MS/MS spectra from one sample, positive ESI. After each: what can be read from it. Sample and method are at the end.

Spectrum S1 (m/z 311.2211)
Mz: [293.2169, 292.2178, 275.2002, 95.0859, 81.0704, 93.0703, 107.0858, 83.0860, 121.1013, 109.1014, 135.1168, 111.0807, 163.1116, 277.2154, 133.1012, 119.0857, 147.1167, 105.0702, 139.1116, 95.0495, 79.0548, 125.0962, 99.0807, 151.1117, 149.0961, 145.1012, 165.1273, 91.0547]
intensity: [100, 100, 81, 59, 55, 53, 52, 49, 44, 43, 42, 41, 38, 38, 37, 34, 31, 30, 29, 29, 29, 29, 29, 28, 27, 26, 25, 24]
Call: Mass differences fit 2 H2O to 275.2002. Ion formula C18H31O4+; adduct and structure open. Likely class: Fatty Acyls. RT 3.3 min.

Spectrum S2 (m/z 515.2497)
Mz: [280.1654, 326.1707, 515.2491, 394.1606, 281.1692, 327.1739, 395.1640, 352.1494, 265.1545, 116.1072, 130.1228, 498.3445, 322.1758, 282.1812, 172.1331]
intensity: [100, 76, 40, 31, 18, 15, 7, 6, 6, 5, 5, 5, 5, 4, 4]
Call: Low-mass fragments fit 130.1228 C7H16NO+, 116.1072 C6H14NO+. Formula candidates: C26H35N4O7+ 0.41. RT 3.4 min.

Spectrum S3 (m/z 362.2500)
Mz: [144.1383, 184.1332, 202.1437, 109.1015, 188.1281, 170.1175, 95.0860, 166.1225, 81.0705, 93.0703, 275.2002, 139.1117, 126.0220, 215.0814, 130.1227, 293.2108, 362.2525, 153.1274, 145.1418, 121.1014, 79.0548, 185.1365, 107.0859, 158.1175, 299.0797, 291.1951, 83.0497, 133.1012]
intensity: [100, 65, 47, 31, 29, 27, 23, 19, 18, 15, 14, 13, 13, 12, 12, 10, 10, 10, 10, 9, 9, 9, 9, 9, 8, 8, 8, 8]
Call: Low-mass fragments fit 153.1274 C10H17O+, 144.1383 C8H18NO+, 139.1117 C9H15O+, 130.1227 C7H16NO+, 109.1015 C8H13+, 95.0860 C7H11+, 93.0703 C7H9+, 81.0705 C6H9+. RT 3.2 min.

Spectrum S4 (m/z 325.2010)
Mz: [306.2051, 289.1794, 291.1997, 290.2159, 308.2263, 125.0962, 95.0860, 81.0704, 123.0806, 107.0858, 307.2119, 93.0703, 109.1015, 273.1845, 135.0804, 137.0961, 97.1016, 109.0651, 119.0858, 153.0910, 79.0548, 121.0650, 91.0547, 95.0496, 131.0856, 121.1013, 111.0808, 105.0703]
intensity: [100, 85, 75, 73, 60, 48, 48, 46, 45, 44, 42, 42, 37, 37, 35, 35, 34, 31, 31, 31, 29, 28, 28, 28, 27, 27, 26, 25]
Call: Mass differences fit 2 H2O to 289.1794. Low-mass fragments fit 137.0961 C9H13O+, 135.0804 C9H11O+, 123.0806 C8H11O+, 109.1015 C8H13+, 107.0858 C8H11+, 95.0860 C7H11+, 93.0703 C7H9+, 81.0704 C6H9+. RT 3.4 min.

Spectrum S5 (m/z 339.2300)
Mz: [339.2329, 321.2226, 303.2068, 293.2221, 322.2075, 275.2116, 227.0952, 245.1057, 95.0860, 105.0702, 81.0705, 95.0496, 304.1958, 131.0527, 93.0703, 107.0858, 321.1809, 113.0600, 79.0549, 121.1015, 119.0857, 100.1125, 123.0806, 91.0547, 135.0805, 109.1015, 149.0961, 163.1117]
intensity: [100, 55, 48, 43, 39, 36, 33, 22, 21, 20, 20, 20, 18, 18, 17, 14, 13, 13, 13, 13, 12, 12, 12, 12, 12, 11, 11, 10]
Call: Low-mass fragments fit 113.0600 C6H9O2+, 107.0858 C8H11+, 105.0702 C8H9+, 95.0860 C7H11+, 95.0496 C6H7O+, 93.0703 C7H9+, 81.0705 C6H9+, 79.0549 C6H7+. RT 3.2 min.

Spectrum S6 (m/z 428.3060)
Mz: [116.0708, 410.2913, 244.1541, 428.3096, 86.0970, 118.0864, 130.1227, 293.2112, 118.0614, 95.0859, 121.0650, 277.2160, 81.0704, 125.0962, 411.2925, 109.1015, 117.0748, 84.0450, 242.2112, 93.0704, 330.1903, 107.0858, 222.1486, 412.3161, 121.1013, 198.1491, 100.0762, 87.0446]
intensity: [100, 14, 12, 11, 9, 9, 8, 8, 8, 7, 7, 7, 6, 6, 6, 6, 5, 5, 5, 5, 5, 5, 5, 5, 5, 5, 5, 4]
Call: Low-mass fragments fit 130.1227 C7H16NO+, 121.0650 C8H9O+, 118.0864 C5H12NO2+, 116.0708 C5H10NO2+, 109.1015 C8H13+, 95.0859 C7H11+, 86.0970 C5H12N+, 81.0704 C6H9+. RT 3.4 min.

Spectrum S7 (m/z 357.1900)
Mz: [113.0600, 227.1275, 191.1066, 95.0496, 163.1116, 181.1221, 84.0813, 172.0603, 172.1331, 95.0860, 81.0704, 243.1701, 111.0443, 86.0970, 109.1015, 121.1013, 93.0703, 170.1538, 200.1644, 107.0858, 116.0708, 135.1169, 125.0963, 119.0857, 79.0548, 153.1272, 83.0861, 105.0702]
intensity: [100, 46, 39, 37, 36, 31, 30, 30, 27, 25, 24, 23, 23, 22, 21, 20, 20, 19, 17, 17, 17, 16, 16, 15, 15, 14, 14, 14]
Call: Low-mass fragments fit 113.0600 C6H9O2+, 111.0443 C6H7O2+, 109.1015 C8H13+, 95.0860 C7H11+, 95.0496 C6H7O+, 86.0970 C5H12N+, 84.0813 C5H10N+, 81.0704 C6H9+. Possible markers: 86.0970 (leucine or isoleucine immonium), 84.0813 (lysine or pipecolate immonium). RT 3.3 min.

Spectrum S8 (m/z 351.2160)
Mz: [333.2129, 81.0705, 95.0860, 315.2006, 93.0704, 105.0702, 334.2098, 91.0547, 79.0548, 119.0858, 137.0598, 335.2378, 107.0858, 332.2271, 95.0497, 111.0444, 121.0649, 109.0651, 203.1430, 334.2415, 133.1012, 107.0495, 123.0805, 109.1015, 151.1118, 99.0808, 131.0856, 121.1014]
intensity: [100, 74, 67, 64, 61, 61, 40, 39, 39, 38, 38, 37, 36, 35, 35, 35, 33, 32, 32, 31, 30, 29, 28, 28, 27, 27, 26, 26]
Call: Low-mass fragments fit 119.0858 C9H11+, 107.0858 C8H11+, 105.0702 C8H9+, 95.0860 C7H11+, 93.0704 C7H9+, 91.0547 C7H7+, 81.0705 C6H9+, 79.0548 C6H7+. Possible markers: 91.0547 (benzyl or tropylium). RT 3.2 min.

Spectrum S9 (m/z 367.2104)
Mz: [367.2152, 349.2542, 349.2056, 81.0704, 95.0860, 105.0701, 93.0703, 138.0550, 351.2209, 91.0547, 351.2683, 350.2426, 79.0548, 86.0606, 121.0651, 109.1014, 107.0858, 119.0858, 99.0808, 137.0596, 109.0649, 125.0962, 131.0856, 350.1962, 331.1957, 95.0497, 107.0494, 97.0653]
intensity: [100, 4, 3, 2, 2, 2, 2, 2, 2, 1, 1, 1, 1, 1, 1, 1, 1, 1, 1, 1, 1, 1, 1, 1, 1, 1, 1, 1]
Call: Low-mass fragments fit 138.0550 C7H8NO2+, 105.0701 C8H9+, 95.0860 C7H11+, 93.0703 C7H9+, 91.0547 C7H7+, 86.0606 C4H8NO+, 81.0704 C6H9+, 79.0548 C6H7+. Possible markers: 91.0547 (benzyl or tropylium). RT 3.3 min.

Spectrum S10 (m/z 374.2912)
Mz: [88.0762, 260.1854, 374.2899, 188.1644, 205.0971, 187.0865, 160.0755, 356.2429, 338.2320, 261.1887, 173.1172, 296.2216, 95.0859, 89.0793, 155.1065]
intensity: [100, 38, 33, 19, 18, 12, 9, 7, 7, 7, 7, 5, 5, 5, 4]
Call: Best ion formula, uncertain: C20H40NO5+. This scan alone may not settle the call. RT 3.4 min.

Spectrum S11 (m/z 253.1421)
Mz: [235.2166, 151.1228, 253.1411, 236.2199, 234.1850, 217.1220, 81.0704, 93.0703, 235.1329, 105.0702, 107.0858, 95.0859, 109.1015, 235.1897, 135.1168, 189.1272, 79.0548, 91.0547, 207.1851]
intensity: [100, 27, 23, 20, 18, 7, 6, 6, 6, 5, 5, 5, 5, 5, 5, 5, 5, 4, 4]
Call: Ion formula C14H21O4+; adduct and structure open. This scan alone may not settle the call. Some main peaks are unassigned, so the spectrum may be mixed. RT 3.3 min.

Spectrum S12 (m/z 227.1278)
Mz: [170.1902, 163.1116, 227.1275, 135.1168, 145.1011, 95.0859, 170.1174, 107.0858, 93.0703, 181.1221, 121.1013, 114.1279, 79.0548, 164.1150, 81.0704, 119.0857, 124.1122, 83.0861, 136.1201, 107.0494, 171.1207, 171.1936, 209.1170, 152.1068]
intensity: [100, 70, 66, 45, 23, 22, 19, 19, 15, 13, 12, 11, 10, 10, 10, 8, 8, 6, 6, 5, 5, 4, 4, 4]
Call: Mass differences fit CH2O2 to 181.1221, CH2O2 + H2O to 163.1116, C5H8O4 to 95.0859. Ion C12H19O4+, likely [M+H]+ of C12H18O4; structure open. RT 3.3 min.

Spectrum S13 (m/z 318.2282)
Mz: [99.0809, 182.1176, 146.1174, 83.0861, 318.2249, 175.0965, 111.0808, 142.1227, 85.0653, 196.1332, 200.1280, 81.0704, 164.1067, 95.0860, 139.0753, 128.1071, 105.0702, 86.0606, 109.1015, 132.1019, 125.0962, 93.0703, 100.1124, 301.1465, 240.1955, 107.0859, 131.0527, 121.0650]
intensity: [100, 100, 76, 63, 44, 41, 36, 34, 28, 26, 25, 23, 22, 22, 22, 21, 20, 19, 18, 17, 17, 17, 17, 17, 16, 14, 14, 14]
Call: Low-mass fragments fit 142.1227 C8H16NO+, 128.1071 C7H14NO+, 111.0808 C7H11O+, 99.0809 C6H11O+, 95.0860 C7H11+, 85.0653 C5H9O+, 83.0861 C6H11+, 81.0704 C6H9+. Formula candidates: C16H32NO5+ 0.34. RT 3.2 min.

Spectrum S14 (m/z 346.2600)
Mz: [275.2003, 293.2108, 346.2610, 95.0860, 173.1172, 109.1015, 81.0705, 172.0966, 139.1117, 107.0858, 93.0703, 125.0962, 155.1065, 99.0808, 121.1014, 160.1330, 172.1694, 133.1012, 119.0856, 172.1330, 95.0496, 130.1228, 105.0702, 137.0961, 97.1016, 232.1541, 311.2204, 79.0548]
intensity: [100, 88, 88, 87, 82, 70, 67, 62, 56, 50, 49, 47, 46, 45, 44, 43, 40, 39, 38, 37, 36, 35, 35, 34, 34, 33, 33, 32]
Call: Best ion formula, uncertain: C18H36NO5+. RT 3.4 min.

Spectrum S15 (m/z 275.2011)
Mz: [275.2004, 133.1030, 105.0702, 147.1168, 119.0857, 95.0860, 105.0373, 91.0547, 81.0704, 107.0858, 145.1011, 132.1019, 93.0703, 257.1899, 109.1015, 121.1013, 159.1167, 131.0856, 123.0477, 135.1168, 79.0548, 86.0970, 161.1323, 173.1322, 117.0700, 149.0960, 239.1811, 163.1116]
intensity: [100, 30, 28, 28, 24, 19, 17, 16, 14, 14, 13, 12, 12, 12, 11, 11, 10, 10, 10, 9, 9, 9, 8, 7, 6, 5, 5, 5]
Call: Mass differences fit H2O to 257.1899, 2 H2O to 239.1811. Low-mass fragments fit 147.1168 C11H15+, 145.1011 C11H13+, 119.0857 C9H11+, 107.0858 C8H11+, 105.0702 C8H9+, 95.0860 C7H11+, 91.0547 C7H7+, 81.0704 C6H9+. Possible markers: 91.0547 (benzyl or tropylium). RT 3.1 min.

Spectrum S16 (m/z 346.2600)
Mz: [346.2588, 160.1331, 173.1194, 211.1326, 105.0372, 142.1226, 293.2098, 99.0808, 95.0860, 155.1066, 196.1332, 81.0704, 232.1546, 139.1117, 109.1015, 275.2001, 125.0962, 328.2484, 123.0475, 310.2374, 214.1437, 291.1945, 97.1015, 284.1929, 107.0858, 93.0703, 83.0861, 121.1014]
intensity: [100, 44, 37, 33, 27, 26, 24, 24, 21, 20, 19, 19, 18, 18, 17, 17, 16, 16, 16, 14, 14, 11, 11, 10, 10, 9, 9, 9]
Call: Ion C18H36NO5+, likely [M+H]+ of C18H35NO5; structure open. RT 3.3 min.

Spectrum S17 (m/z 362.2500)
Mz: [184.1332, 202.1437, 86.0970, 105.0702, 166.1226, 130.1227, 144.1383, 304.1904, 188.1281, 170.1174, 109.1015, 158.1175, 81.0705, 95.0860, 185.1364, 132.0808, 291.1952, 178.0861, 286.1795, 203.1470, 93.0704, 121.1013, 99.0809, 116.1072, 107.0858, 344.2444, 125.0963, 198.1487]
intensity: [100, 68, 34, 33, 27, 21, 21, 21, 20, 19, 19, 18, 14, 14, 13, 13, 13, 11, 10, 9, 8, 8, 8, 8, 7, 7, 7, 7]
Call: Low-mass fragments fit 144.1383 C8H18NO+, 132.0808 C9H10N+, 130.1227 C7H16NO+, 109.1015 C8H13+, 105.0702 C8H9+, 95.0860 C7H11+, 86.0970 C5H12N+, 81.0705 C6H9+. Possible markers: 86.0970 (leucine or isoleucine immonium). RT 3.1 min.

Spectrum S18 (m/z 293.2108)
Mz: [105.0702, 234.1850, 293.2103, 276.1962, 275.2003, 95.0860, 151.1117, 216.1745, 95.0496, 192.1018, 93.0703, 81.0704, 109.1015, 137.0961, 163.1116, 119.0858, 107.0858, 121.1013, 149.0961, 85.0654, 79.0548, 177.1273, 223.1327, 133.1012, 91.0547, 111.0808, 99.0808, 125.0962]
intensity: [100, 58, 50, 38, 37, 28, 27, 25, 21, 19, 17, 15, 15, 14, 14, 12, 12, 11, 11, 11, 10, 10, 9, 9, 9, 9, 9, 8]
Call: Mass differences fit H2O to 275.2003. Ion C18H29O3+, likely [M+H]+ of C18H28O3; structure open. RT 3.2 min.

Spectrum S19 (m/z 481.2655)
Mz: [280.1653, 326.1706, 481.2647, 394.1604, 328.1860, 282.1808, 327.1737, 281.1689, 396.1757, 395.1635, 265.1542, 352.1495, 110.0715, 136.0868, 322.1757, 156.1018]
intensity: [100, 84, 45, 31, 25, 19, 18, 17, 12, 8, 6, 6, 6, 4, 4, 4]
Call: Low-mass fragments fit 110.0715 C5H8N3+. Formula candidates: C23H37N4O7+ 0.57. If right, neutral C23H36N4O7, [M+H]+. RT 3.2 min.

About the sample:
Study organism: Homo sapiens
Mass spectrometer: Q Exactive
Preparation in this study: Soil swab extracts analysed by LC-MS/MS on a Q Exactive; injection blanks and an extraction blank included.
Setting: pine forest
Material: soil beneath corpse left hip
Health: post rupture
Treatment: corpse decomposition
Time: 18 days since placement
Dataset: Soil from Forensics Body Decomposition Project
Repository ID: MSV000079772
